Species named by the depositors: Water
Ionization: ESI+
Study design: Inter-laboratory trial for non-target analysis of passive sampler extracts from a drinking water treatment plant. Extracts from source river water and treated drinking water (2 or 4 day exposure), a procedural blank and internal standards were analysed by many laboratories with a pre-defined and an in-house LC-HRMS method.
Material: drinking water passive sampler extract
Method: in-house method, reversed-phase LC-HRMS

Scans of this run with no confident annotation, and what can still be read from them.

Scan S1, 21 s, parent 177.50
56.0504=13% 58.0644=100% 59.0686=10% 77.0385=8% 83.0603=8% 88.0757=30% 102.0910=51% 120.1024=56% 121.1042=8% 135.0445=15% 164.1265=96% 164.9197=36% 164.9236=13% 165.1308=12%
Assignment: Likely inorganic or metal-containing ion. This scan alone may not settle the call.

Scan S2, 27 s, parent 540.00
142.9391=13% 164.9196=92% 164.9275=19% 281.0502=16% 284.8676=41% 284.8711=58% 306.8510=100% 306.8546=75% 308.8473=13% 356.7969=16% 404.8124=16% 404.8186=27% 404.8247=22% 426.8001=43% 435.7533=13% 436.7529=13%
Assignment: Likely inorganic or metal-containing ion. This scan alone may not settle the call.

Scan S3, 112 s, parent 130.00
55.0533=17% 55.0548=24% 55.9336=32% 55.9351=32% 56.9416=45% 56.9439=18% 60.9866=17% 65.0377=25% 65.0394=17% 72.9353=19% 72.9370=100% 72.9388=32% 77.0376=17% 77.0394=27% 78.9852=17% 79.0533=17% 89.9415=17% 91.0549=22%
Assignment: Unknown.

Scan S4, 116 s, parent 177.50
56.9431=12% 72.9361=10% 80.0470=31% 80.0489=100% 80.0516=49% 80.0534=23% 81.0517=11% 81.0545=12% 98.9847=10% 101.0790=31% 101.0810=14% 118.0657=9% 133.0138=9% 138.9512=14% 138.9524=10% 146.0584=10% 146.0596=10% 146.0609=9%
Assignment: Likely inorganic or metal-containing ion. This scan alone may not settle the call.

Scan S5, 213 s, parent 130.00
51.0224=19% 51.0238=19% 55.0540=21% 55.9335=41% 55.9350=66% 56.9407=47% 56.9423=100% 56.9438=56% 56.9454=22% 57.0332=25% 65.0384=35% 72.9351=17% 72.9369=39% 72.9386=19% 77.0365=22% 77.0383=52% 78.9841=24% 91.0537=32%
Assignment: No annotation.

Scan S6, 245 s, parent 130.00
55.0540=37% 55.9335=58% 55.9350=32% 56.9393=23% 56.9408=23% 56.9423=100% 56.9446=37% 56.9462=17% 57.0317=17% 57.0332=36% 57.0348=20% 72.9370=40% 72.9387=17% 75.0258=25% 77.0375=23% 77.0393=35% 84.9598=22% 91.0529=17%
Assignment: No confident match or formula.

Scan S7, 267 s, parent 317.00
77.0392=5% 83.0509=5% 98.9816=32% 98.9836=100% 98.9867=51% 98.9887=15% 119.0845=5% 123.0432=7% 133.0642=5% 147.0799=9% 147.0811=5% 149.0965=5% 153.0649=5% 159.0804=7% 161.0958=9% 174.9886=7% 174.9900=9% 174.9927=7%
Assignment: Unassigned.

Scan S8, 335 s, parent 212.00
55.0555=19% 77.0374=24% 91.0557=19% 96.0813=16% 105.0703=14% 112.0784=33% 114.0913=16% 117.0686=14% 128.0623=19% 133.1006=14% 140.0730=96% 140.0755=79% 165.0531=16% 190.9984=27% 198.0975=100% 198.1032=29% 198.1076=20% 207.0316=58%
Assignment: Unknown.
